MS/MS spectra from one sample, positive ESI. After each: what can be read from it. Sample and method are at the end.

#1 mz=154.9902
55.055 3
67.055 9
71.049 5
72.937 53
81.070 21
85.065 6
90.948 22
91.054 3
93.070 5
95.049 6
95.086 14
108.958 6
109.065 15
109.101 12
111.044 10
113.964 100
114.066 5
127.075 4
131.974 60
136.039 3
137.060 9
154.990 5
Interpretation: Likely inorganic or metal-containing ion. Eluted at 277 s.

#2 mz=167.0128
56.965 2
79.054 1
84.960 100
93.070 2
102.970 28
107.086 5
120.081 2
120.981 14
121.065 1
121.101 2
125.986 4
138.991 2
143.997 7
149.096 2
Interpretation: Likely inorganic or metal-containing ion. Eluted at 279 s.

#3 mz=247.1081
81.070 3
83.061 7 C4H7N2+
84.045 52 C4H6NO+
85.029 3
91.054 100 C7H7+ benzyl/tropylium
92.058 3
101.071 4
102.055 10 C4H8NO2+
107.085 2
124.087 81
129.066 73 C5H9N2O2+
130.050 7 C5H8NO3+
130.065 11 C9H8N+
131.086 1
136.076 47 C8H10NO+
148.087 2
151.075 3
165.114 2
171.063 3
172.076 2
219.115 1
247.107 3 C13H15N2O3+ precursor
Interpretation: Likely Antineoplaston A10, O=C1CCC(NC(=O)Cc2ccccc2)C(=O)N1 (C13H14N2O3, [M+H]+). Class: Carboxylic acids and derivatives. Eluted at 296 s.
Candidates, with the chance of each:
  Antineoplaston A10, O=C1CCC(NC(=O)Cc2ccccc2)C(=O)N1 as [M+H]+: 0.78
  Phenylacetylglutamine, NC(=O)CCC(NC(=O)Cc1ccccc1)C(=O)O as [M+H-H2O]+: 0.14
  not listed: 0.08

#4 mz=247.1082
69.070 2
81.070 3
83.060 7 C4H7N2+
84.045 52 C4H6NO+
85.029 4
91.054 100 C7H7+ benzyl/tropylium
95.086 2
101.071 5 C4H9N2O+
102.055 9 C4H8NO2+
119.086 3
124.087 54
129.066 66 C5H9N2O2+
130.050 9 C5H8NO3+
130.065 14 C9H8N+
131.049 2
131.086 1
136.076 48 C8H10NO+
147.117 2
171.064 3
172.076 2
187.148 5
247.108 3 C13H15N2O3+ precursor
Interpretation: Likely Antineoplaston A10, O=C1CCC(NC(=O)Cc2ccccc2)C(=O)N1 (C13H14N2O3, [M+H]+). Class: Carboxylic acids and derivatives. Eluted at 282 s.
Candidates, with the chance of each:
  Antineoplaston A10, O=C1CCC(NC(=O)Cc2ccccc2)C(=O)N1 as [M+H]+: 0.78
  Phenylacetylglutamine, NC(=O)CCC(NC(=O)Cc1ccccc1)C(=O)O as [M+H-H2O]+: 0.14
  not listed: 0.08

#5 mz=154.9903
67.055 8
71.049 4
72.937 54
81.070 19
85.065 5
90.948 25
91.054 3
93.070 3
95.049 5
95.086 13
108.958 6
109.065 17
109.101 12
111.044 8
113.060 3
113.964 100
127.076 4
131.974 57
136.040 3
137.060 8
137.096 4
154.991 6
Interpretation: Likely inorganic or metal-containing ion. Eluted at 289 s.

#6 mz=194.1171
58.066 15 C3H8N+
76.039 7 C2H6NO2+
81.070 4 C6H9+
89.060 5
91.054 20 C7H7+
93.070 8 C7H9+
105.034 37 C7H5O+ loss of C4H11NO
107.049 6 C7H7O+ loss of C4H9NO
111.968 5
119.049 12 C8H7O+ loss of C3H9NO
120.044 5 C7H6NO+ loss of C4H10O
125.060 5 C7H9O2+ loss of C4H7N
133.065 10 C9H9O+ loss of C2H7NO
133.101 14 C10H13+ loss of CH3NO2
135.044 57 C8H7O2+ loss of C3H9N
135.081 5 C9H11O+ loss of C2H5NO
135.116 8 C10H15+ loss of CHNO2
145.029 8
149.059 4 C9H9O2+ loss of C2H7N
153.055 14
177.055 14
194.118 100 C11H16NO2+ precursor
Interpretation: Ion formula probably C11H16NO2+. Eluted at 285 s.

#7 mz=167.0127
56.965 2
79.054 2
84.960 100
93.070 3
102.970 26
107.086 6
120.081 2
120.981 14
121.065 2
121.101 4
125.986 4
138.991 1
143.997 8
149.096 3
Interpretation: Likely inorganic or metal-containing ion. Eluted at 290 s.

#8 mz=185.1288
69.070 1
81.070 1
83.086 4 C6H11+
84.960 7
93.070 1
98.060 6 C5H8NO+ loss of C4H9NO
100.076 7 C5H10NO+ loss of C4H7NO
102.970 2
107.086 2
109.065 4 C7H9O+ loss of C2H8N2O
114.956 1
116.972 1
117.980 3
121.101 1
125.107 25 C7H13N2+ loss of C2H4O2
126.091 100 C7H12NO+ loss of C2H5NO
127.095 2
143.118 14 C7H15N2O+ loss of C2H2O
143.997 1
162.007 2
167.119 1
185.129 20 C9H17N2O2+ precursor
Interpretation: Ion C9H17N2O2+, likely [M+H]+ of C9H16N2O2; structure open. Eluted at 294 s.
Candidates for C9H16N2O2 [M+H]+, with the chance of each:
  N-[3-(2-oxopyrrolidin-1-yl)propyl]acetamide, CC(=O)NCCCN1CCCC1=O: 0.43
  not listed: 0.57

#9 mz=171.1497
55.018 15 C3H3O+
55.055 36 C4H7+
69.070 38 C5H9+
72.045 49 C3H6NO+ loss of C6H13N
79.054 18 C6H7+ loss of C3H12N2O
81.070 13 C6H9+ loss of C3H10N2O
83.086 31 C6H11+ loss of C3H8N2O
84.045 20 C4H6NO+ loss of C5H13N
88.953 46
89.071 68 C3H9N2O+ loss of C6H10
95.013 16
97.065 46 C6H9O+ loss of C3H10N2
97.101 28 C7H13+ loss of C2H6N2O
100.076 23 C5H10NO+ loss of C4H9N
105.034 91
106.963 15
107.086 16 C8H11+ loss of CH8N2O
126.091 16 C7H12NO+ loss of C2H7N
130.050 21
150.007 45
168.018 17
171.149 100 C9H19N2O+ precursor
Interpretation: Ion C9H19N2O+, likely [M+H]+ of C9H18N2O; structure open. This scan alone may not settle the call. Eluted at 279 s.

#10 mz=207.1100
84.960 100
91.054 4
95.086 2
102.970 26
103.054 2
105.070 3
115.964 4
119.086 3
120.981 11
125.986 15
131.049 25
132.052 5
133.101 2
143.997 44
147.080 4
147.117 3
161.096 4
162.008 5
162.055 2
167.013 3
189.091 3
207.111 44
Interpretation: Ion formula probably C9H16N2NaO2+. Another ion of the same compound would help confirm this. Some main peaks are unassigned, so the spectrum may be mixed. Eluted at 294 s.

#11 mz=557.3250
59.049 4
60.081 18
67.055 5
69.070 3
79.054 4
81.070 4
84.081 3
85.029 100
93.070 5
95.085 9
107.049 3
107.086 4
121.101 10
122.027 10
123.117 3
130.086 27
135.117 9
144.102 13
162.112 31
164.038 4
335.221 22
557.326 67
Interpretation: By mass alone: 135.117 C10H15+, 121.101 C9H13+, 95.085 C7H11+, 85.029 C4H5O2+, 60.081 C3H10N+. Commonly read as 85.029 (the acylcarnitine marker), though other structures fit. Tentative formulas, best first: C28H49N2O7S+, score 0.09. Eluted at 283 s.

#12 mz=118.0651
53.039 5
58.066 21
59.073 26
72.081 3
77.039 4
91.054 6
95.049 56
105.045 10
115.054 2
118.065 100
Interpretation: Ion formula C8H8N+; adduct and structure open. Eluted at 293 s.

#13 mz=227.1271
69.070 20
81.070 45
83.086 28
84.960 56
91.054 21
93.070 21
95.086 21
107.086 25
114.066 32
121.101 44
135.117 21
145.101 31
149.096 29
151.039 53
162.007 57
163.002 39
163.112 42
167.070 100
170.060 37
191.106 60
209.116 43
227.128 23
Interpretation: Precursor loses H2O to 209.116, 2 H2O to 191.106, CH2O2 + H2O to 163.112, C6H10O4 to 81.070. By mass alone: 135.117 C10H15+, 121.101 C9H13+, 107.086 C8H11+, 95.086 C7H11+, 93.070 C7H9+, 91.054 C7H7+, 83.086 C6H11+, 81.070 C6H9+, 69.070 C5H9+. Commonly read as 91.054 (benzyl or tropylium), though other structures fit. Eluted at 286 s.

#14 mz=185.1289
55.055 1
69.070 1
81.070 2
83.086 5 C6H11+
84.960 12
93.070 1
98.060 6 C5H8NO+ loss of C4H9NO
100.076 7 C5H10NO+ loss of C4H7NO
102.970 3
107.086 2
109.028 1
109.065 6 C7H9O+ loss of C2H8N2O
117.980 2
120.981 2
121.101 2
125.107 25 C7H13N2+ loss of C2H4O2
126.091 100 C7H12NO+ loss of C2H5NO
127.095 2
143.118 14 C7H15N2O+ loss of C2H2O
143.997 2
162.007 3
185.129 20 C9H17N2O2+ precursor
Interpretation: Ion C9H17N2O2+, likely [M+H]+ of C9H16N2O2; structure open. Eluted at 283 s.
Candidates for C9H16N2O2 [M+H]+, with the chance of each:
  N-[3-(2-oxopyrrolidin-1-yl)propyl]acetamide, CC(=O)NCCCN1CCCC1=O: 0.35
  not listed: 0.65

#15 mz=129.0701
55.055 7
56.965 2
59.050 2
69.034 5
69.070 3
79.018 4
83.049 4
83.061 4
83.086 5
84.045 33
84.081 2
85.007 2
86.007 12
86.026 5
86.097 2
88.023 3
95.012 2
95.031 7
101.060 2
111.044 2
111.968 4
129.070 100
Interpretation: Ion formula probably C10H9+. Eluted at 274 s.

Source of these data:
Source: Homo sapiens
Instrument: Q Exactive
Sample metadata: clinical group: healthy; method: C18 positive ESI, Q Exactive; material: urine; extract: methanol
Study: Amerindians UrbanizationGradient
